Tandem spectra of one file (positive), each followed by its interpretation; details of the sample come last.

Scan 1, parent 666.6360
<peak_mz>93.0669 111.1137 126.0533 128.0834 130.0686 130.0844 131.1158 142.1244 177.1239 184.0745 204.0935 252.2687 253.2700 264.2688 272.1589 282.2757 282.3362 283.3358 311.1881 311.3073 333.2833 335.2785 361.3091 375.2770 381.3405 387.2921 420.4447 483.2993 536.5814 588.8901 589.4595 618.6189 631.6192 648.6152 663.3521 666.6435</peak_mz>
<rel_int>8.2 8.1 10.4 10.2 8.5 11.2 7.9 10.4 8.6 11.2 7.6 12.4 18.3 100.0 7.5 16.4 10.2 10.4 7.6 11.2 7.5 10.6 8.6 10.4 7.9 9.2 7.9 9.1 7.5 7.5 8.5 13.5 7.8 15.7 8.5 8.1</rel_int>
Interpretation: Tentatively the lipid Cer 42:1;O3 (C42H83NO4, [M+H]+). This scan alone may not settle the call. Confidence 0.68. tR 9.3 min.

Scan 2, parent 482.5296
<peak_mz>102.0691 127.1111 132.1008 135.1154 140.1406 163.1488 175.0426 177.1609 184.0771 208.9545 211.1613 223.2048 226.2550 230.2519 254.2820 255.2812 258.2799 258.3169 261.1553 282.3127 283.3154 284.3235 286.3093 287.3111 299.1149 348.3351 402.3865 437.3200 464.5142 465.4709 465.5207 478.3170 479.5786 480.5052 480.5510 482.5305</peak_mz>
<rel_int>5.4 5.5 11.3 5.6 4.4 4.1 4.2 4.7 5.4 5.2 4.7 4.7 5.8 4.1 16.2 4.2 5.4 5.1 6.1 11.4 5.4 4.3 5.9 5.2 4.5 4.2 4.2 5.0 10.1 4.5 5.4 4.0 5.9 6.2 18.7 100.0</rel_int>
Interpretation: Ion formula C32H68NO+; adduct and structure open. This scan alone may not settle the call. tR 9.3 min.

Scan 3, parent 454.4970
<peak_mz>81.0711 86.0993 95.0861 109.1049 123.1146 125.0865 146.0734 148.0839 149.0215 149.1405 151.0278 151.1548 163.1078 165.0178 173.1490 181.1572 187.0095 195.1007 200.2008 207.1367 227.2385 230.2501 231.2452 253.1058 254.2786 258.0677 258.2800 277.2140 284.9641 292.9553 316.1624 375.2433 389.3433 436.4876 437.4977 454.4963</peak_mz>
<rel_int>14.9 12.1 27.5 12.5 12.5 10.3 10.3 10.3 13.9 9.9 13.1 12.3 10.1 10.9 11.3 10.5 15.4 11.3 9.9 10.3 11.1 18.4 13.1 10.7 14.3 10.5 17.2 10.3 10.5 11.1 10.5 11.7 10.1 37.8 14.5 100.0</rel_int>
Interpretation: Mass differences fit H2O to 436.4876. Tentative composition C30H64NO+. This scan alone may not settle the call. Much of the strong signal is not assigned to this ion. tR 9.3 min.

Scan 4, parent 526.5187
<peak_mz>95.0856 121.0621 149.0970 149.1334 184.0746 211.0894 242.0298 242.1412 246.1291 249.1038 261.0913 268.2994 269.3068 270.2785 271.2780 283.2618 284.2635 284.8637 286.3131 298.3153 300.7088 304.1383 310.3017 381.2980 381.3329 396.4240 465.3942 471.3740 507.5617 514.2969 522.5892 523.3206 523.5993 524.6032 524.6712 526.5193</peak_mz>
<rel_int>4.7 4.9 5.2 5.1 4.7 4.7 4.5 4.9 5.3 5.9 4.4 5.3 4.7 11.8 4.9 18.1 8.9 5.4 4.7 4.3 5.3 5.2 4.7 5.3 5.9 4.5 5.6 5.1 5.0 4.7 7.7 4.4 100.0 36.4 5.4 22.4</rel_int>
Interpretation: Tentative composition C33H68NO3+. This spectrum alone may not be enough to confirm it. Much of the strong signal is not assigned to this ion. tR 9.4 min.

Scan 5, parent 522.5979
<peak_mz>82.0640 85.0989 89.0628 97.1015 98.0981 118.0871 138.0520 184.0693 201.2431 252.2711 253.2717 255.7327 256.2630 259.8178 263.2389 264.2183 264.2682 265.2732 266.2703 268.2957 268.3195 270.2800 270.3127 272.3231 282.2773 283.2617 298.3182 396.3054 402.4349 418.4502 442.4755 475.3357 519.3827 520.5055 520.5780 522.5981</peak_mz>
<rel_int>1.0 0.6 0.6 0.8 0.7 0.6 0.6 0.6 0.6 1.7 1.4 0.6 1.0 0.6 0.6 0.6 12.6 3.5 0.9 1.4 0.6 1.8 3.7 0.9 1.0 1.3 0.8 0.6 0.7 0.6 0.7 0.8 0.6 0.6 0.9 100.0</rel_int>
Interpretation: Tentative composition C36H76N+. tR 9.6 min.

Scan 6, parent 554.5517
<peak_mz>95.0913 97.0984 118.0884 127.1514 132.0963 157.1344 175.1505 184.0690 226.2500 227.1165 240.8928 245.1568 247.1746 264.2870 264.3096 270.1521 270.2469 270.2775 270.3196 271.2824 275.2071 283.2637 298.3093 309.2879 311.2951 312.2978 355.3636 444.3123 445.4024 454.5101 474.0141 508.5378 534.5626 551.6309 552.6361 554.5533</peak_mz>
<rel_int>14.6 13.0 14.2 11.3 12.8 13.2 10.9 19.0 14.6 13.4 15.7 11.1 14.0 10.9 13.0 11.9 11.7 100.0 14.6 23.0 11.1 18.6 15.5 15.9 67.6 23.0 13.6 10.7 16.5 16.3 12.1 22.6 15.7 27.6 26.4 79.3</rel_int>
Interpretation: Tentative composition C35H72NO3+. This scan alone may not settle the call. Much of the strong signal is not assigned to this ion. tR 9.8 min.

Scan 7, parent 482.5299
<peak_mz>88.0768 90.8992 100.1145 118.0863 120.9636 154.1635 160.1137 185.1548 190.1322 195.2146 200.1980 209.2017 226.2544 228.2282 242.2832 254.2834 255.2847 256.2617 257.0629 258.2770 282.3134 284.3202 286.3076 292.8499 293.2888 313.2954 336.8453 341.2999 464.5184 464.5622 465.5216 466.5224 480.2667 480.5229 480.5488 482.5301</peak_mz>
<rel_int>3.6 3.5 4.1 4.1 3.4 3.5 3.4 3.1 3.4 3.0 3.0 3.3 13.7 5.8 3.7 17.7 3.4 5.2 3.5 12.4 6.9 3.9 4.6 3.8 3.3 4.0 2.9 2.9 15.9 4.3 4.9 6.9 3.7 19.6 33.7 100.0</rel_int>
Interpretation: Mass differences fit H2O to 464.5184. Tentative composition C32H68NO+. This scan alone may not settle the call. tR 9.8 min.

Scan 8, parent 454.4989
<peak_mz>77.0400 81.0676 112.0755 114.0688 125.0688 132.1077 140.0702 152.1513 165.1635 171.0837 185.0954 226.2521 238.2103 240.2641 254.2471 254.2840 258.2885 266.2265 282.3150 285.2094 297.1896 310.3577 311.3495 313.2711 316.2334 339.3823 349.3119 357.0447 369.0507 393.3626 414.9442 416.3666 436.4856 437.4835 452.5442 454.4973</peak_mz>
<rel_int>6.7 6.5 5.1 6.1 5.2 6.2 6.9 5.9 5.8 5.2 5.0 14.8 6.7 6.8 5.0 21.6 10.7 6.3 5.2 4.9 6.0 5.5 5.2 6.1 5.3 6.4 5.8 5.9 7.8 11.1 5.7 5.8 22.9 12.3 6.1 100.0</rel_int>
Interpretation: Tentative composition C30H64NO+. tR 9.9 min.

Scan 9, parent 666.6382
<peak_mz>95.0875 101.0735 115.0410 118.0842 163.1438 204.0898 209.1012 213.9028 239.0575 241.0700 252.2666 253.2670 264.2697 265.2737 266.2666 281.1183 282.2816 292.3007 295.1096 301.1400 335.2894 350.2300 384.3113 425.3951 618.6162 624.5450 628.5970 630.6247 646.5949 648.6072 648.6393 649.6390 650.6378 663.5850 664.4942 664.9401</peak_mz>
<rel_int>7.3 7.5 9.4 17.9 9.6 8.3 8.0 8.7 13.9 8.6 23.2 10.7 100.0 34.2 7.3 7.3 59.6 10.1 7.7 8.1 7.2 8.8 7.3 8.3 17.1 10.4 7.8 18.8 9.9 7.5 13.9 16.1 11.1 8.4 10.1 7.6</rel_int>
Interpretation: Peaks explained: 618.6162 C41H80NO2+, 384.3113 C22H42NO4+, 292.3007 C20H38N+. Probably Cer 42:1;O3, C42H83NO4, as [M+H]+. tR 9.9 min.

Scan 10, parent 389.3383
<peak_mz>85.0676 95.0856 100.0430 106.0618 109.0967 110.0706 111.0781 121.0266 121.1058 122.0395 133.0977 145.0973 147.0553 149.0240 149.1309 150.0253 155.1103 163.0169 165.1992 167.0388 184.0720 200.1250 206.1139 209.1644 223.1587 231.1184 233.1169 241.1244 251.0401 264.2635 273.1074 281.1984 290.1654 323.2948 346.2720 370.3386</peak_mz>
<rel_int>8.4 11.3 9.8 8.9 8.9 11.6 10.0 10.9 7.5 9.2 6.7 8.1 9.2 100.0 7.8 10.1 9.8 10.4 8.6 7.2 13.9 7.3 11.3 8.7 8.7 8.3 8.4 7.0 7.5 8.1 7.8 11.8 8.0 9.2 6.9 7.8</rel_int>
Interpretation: Fragments with one fitting formula: 145.0973 C6H13N2O2+, 133.0977 C5H13N2O2+, 95.0856 C7H11+. No formula scored well. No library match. tR 10.0 min.

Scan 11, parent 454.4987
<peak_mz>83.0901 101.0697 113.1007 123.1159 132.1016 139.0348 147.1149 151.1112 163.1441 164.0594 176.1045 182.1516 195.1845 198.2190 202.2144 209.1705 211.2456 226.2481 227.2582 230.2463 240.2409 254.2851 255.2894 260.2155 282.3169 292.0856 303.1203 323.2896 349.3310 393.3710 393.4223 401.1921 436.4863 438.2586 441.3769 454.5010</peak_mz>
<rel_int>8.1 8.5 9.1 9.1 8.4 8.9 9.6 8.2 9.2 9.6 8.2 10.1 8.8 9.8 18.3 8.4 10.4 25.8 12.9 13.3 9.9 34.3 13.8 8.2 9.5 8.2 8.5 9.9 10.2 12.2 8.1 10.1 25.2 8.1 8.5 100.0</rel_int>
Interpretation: Tentative composition C30H64NO+. tR 10.4 min.

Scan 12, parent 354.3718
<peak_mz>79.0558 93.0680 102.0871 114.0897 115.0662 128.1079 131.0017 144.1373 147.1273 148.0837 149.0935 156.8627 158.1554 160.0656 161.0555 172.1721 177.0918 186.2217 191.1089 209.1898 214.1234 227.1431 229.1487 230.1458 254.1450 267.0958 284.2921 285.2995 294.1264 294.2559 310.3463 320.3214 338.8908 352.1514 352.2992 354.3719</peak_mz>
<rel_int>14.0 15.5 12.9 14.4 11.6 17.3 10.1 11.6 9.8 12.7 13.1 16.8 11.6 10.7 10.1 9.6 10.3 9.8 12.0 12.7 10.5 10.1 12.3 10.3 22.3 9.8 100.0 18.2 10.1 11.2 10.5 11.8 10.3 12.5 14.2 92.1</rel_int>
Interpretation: Fragment formulas: 310.3463 C21H44N+, 186.2217 C12H28N+, 128.1079 C7H14NO+. Tentative composition C23H48NO+. Much of the strong signal is not assigned to this ion. tR 10.4 min.

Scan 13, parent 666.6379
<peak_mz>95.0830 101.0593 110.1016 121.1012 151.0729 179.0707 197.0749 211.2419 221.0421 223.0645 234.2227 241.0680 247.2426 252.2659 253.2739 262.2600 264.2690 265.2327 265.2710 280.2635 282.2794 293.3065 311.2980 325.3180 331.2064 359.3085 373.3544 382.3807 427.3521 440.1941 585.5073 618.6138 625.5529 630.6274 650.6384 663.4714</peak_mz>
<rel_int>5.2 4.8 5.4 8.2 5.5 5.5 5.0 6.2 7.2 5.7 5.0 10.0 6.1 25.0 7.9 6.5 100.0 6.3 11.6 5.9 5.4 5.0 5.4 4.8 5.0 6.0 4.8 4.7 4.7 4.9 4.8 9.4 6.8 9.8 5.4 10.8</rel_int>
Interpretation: Peaks explained: 282.2794 C18H36NO+, 280.2635 C18H34NO+, 247.2426 C18H31+, 234.2227 C16H28N+, 211.2419 C15H31+, 121.1012 C9H13+. Probably Cer 42:1;O3, C42H83NO4, as [M+H]+. Confidence 0.74. tR 10.5 min.

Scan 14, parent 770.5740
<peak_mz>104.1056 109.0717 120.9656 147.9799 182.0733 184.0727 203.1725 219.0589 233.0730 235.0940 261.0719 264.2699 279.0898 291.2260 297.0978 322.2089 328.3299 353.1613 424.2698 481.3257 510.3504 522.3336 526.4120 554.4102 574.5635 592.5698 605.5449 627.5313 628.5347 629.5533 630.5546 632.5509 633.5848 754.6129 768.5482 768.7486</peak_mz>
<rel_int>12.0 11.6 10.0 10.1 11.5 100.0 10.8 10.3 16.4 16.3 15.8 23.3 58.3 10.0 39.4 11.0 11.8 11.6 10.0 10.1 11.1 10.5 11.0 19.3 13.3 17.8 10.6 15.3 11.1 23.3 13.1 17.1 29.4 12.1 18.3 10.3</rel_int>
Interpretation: Mass differences fit C2H8NO4P to 629.5533. Tentative composition C43H81NO8P+. This scan alone may not settle the call. Confidence 0.75. tR 10.7 min.

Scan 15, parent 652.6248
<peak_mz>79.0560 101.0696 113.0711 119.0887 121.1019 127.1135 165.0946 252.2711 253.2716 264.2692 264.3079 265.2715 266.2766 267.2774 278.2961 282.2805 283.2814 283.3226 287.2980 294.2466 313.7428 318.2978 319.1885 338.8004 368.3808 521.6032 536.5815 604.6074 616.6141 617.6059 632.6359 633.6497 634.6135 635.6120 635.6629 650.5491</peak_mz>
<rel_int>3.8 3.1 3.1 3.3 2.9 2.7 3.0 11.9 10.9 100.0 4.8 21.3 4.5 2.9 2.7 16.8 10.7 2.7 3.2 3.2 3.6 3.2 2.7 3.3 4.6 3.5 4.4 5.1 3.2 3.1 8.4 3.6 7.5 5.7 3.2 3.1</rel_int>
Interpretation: C41H82NO4+; most likely C41H81NO4 as [M+H]+. No structure assigned. Confidence 0.95. tR 10.7 min.

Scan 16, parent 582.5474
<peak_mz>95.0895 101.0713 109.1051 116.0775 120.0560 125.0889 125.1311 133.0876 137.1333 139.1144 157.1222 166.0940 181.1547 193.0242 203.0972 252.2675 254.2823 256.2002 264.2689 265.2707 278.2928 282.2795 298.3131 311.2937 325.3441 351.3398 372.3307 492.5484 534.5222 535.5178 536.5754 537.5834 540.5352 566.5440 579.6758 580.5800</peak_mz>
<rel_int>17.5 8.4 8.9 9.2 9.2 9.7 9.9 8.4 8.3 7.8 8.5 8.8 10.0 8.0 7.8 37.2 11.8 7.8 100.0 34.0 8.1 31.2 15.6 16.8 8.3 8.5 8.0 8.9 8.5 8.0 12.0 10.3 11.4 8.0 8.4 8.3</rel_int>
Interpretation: Probably Cer 36:1;O3, C36H71NO4, as [M+H]+. Confidence 0.74. tR 10.7 min.

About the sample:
Instrument: maXis
Sample: run type: blank
Dataset: CF Sputum vs. Food
